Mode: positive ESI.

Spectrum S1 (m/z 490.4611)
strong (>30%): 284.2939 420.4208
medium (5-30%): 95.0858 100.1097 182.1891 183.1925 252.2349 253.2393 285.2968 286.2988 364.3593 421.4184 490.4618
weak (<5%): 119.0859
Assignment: Ranked ion formulas (unconfirmed): C32H60NO2+ 0.78. Under C32H60NO2+: assigned ions: 420.4208 C28H54NO+, 364.3593 C24H46NO+, 284.2939 C18H38NO+, 182.1891 C12H24N+, 119.0859 C9H11+, 95.0858 C7H11+. RT 556 s.

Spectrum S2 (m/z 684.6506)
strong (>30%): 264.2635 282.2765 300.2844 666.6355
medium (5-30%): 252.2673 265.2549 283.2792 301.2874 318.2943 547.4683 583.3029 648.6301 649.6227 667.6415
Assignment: Ion formula C42H86NO5+; adduct and structure open. This scan alone may not settle the call. RT 559 s.

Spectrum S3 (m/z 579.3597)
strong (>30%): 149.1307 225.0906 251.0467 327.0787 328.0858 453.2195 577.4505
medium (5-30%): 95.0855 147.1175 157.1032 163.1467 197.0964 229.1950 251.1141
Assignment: Fragments with one fitting formula: 147.1175 C11H15+, 95.0855 C7H11+. RT 574 s.

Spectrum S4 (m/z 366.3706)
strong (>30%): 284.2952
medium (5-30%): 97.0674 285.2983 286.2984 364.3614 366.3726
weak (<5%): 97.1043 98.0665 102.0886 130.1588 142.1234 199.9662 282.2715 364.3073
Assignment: Tentatively N-cyclohexyloctadecanamide, CCCCCCCCCCCCCCCCCC(=O)NC1CCCCC1 or a related isomer (C24H47NO, [M+H]+). This scan alone may not settle the call. RT 575 s.
Annotated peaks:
  m/z 130.1588 C8H20N+
  m/z 284.2952 C18H38NO+
  m/z 366.3726 precursor
Ranked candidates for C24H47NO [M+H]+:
  0.67 N-cyclohexyloctadecanamide, CCCCCCCCCCCCCCCCCC(=O)NC1CCCCC1
  0.33 other

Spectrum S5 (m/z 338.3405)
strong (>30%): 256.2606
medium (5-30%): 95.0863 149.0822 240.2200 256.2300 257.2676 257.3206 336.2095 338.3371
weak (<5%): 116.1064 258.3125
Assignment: Ion formula C22H44NO+; adduct and structure open. This scan alone may not settle the call. Some main peaks are unassigned, so the spectrum may be mixed. RT 578 s.

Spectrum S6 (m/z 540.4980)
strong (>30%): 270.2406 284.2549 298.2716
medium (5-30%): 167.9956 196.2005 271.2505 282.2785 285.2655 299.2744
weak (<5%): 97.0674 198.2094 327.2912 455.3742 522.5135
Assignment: Ion formula C33H66NO4+; adduct and structure open. This scan alone may not settle the call. RT 581 s.

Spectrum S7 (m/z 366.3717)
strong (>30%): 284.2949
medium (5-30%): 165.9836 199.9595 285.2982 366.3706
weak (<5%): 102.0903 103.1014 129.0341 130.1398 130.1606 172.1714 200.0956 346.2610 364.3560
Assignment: Tentatively N-cyclohexyloctadecanamide, CCCCCCCCCCCCCCCCCC(=O)NC1CCCCC1 or a related isomer (C24H47NO, [M+H]+). This scan alone may not settle the call. RT 582 s.
Annotated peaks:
  m/z 284.2949 C18H38NO+
  m/z 366.3706 precursor
Ranked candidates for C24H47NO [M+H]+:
  0.59 N-cyclohexyloctadecanamide, CCCCCCCCCCCCCCCCCC(=O)NC1CCCCC1
  0.41 other

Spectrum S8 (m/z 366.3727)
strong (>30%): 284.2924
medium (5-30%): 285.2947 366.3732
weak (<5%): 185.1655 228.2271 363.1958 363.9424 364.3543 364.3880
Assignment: Ion formula C24H48NO+; adduct and structure open. This scan alone may not settle the call. RT 583 s.

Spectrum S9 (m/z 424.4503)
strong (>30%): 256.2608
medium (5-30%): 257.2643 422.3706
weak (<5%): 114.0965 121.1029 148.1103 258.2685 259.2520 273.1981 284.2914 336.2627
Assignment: Best ion formula, uncertain: C28H58NO+. This scan alone may not settle the call. Some main peaks are unassigned, so the spectrum may be mixed. RT 583 s.

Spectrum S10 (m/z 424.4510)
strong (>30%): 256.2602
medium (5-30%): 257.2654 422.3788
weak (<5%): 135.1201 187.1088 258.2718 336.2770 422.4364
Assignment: Best ion formula, uncertain: C28H58NO+. This scan alone may not settle the call. Some main peaks are unassigned, so the spectrum may be mixed. RT 584 s.

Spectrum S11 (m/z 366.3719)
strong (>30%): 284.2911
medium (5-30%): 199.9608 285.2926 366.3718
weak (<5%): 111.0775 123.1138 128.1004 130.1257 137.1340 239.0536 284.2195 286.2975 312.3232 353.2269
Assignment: Ion formula C24H48NO+; adduct and structure open. This scan alone may not settle the call. Some main peaks are unassigned, so the spectrum may be mixed. RT 584 s.

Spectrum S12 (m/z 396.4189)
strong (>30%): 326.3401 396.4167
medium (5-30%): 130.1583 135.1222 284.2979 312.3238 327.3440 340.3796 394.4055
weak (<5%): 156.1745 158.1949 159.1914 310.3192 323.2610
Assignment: Fragments with one fitting formula: 156.1745 C10H22N+, 130.1583 C8H20N+. RT 586 s.

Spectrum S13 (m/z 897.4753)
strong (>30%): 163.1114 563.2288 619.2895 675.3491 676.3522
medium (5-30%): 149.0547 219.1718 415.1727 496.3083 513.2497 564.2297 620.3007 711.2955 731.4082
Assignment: Best ion formula, uncertain: C53H69O12+. RT 586 s.
Annotated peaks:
  m/z 163.1114 C11H15O+
  m/z 513.2497 C29H37O8+
  m/z 563.2288 C32H35O9+
  m/z 619.2895 C36H43O9+
  m/z 620.3007 C36H44O9+•
  m/z 675.3491 C40H51O9+
  m/z 731.4082 C51H55O4+
Ranked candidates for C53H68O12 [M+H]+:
  0.14 CC(C)(C)c1cc(CCC(=O)OCC(COC(=O)CCc2ccc(O)cc2)(COC(=O)CCc2ccc(O)cc2)COC(=O)CCc2cc(C(C)(C)C)c(O)c(C(C)(C)C)c2)ccc1O (in silico)
  0.86 other

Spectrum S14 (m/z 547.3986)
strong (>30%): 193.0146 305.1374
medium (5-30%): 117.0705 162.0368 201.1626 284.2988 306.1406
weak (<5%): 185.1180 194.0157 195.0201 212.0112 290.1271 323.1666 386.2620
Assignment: C33H55O6+; most likely C33H54O6 as [M+H]+. No structure assigned. Likely class: Benzene and substituted derivatives. RT 592 s.
Annotated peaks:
  m/z 117.0705 C9H9+
  m/z 185.1180 C10H17O3+
  m/z 193.0146 C9H5O5+
  m/z 201.1626 C15H21+
  m/z 305.1374 C17H21O5+
Ranked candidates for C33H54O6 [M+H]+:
  0.18 trioctyl benzene-1,2,4-tricarboxylate, CCCCCCCCOC(=O)c1ccc(C(=O)OCCCCCCCC)c(C(=O)OCCCCCCCC)c1
  0.14 Tris(2-ethylhexyl)trimellitate, CCCCC(CC)COC(=O)c1ccc(C(=O)OCC(CC)CCCC)c(C(=O)OCC(CC)CCCC)c1
  0.05 tris(6-methylheptyl) benzene-1,2,4-tricarboxylate, CC(C)CCCCCOC(=O)c1ccc(C(=O)OCCCCCC(C)C)c(C(=O)OCCCCCC(C)C)c1
  0.63 other

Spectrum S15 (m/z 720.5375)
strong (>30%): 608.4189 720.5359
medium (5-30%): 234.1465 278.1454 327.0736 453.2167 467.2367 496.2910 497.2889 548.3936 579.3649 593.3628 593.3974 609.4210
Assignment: No confident match or formula. RT 592 s.

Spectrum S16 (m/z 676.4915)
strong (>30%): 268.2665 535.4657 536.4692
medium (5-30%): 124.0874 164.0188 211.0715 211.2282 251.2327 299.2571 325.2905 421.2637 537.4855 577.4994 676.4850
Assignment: C36H71NO8P+; most likely C36H70NO8P as [M+H]+. No structure assigned. Likely class: Glycerophospholipids. RT 593 s.
Annotated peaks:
  m/z 299.2571 C18H35O3+
  m/z 325.2905 C24H37+
  m/z 536.4692 C33H62NO4+
  m/z 537.4855 C34H65O4+
  m/z 577.4994 C33H70O5P+
  m/z 676.4850 precursor

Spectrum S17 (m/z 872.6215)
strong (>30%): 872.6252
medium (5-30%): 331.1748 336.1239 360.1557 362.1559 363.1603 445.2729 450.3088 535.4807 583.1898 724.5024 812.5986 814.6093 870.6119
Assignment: Precursor loses C2H4O2 to 812.5986. RT 594 s.

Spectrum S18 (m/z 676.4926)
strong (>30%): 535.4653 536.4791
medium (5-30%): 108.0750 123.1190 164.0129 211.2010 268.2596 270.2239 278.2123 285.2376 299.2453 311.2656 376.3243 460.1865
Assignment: Probably PE 31:1, C36H70NO8P, as [M+H]+. RT 594 s.
Annotated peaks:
  m/z 270.2239 C19H28N+
  m/z 278.2123 C17H28NO2+
  m/z 536.4791 C30H67NO4P+

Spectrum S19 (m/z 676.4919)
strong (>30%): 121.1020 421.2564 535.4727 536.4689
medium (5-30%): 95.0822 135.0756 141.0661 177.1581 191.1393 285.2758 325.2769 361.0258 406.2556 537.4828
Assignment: Probably PE 31:1, C36H70NO8P, as [M+H]+. RT 595 s.
Annotated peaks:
  m/z 121.1020 C9H13+
  m/z 325.2769 C23H35N+•
  m/z 535.4727 C34H63O4+
  m/z 536.4689 C33H62NO4+

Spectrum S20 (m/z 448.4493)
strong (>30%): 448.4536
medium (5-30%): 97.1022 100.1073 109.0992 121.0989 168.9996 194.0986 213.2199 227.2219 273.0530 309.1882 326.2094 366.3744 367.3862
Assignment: Fragments with one fitting formula: 97.1022 C7H13+. RT 597 s.

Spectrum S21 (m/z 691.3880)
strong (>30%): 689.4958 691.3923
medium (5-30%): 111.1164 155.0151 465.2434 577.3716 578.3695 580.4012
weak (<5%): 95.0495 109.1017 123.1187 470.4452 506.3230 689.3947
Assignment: Fragments with one fitting formula: 111.1164 C8H15+, 109.1017 C8H13+. RT 598 s.

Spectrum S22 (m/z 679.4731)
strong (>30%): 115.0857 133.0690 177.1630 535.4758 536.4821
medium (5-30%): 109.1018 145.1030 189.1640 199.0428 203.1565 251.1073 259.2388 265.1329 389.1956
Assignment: Fragments with one fitting formula: 115.0857 C5H11N2O+, 109.1018 C8H13+. RT 603 s.

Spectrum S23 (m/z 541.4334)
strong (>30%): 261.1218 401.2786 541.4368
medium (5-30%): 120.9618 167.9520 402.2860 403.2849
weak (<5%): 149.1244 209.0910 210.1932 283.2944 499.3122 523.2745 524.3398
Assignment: Best ion formula, uncertain: C30H63NaO4P+. This ion alone may not settle the call. RT 610 s.
Annotated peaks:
  m/z 261.1218 C10H23NaO4P+
  m/z 401.2786 C20H43NaO4P+
  m/z 541.4368 precursor

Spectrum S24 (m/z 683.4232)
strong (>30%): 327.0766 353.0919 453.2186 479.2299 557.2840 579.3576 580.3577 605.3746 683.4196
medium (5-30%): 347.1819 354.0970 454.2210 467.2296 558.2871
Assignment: Precursor loses C6H6 to 605.3746. RT 612 s.

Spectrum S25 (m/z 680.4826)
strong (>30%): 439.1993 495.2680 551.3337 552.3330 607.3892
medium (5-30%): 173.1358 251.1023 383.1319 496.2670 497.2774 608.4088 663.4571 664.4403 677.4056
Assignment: Best ion formula, uncertain: C42H67NO4P+. Likely class: Organic phosphoric acids and derivatives. This scan alone may not settle the call. RT 623 s.
Annotated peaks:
  m/z 495.2680 C30H40O4P+
  m/z 552.3330 C34H49O4P+•
  m/z 607.3892 C38H56O4P+
  m/z 663.4571 C42H64O4P+

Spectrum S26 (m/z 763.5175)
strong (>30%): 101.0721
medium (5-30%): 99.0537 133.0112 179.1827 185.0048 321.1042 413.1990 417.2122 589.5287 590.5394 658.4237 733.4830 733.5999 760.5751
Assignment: Fragments with one fitting formula: 101.0721 C4H9N2O+. RT 625 s.

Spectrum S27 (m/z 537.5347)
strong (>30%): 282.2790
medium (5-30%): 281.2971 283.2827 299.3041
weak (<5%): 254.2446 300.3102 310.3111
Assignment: Tentatively N-[2-(hexadecanoylamino)ethyl]hexadecanamide, CCCCCCCCCCCCCCCC(=O)NCCNC(=O)CCCCCCCCCCCCCCC or a related isomer (C34H68N2O2, [M+H]+). Likely class: Fatty Acyls. RT 625 s.
Annotated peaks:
  m/z 281.2971 C18H37N2+
  m/z 282.2790 C18H36NO+
  m/z 299.3041 C18H39N2O+
Ranked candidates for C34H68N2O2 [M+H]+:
  0.68 N-[2-(hexadecanoylamino)ethyl]hexadecanamide, CCCCCCCCCCCCCCCC(=O)NCCNC(=O)CCCCCCCCCCCCCCC
  0.32 other

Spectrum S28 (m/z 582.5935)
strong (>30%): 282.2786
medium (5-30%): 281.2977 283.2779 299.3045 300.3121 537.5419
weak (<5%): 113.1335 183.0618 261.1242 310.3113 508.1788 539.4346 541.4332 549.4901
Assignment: Tentatively N-[2-(hexadecanoylamino)ethyl]octadecanamide, CCCCCCCCCCCCCCCCCC(=O)NCCNC(=O)CCCCCCCCCCCCCCC or a related isomer (C36H72N2O2, [M+NH4]+). RT 626 s.
Annotated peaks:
  m/z 282.2786 C18H36NO+
  m/z 299.3045 C18H39N2O+
Ranked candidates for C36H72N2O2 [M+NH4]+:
  0.68 N-[2-(hexadecanoylamino)ethyl]octadecanamide, CCCCCCCCCCCCCCCCCC(=O)NCCNC(=O)CCCCCCCCCCCCCCC
  0.32 other

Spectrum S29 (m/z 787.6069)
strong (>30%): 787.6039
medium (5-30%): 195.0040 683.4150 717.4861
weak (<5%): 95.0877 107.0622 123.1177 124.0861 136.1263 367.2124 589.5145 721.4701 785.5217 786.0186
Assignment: Fragments with one fitting formula: 123.1177 C9H15+. RT 653 s.

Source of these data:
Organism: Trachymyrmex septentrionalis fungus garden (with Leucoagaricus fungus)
Mass spectrometer: maXis
Run details: latitude and longitude as deposited: 33.01 N, 81.90 W; extract: dichloromethane-methanol 2:1; material: fungus garden; setting: Georgia (colony collection site); method: UPLC C18 reversed phase, maXis Q-TOF, ESI positive; health: healthy
Title: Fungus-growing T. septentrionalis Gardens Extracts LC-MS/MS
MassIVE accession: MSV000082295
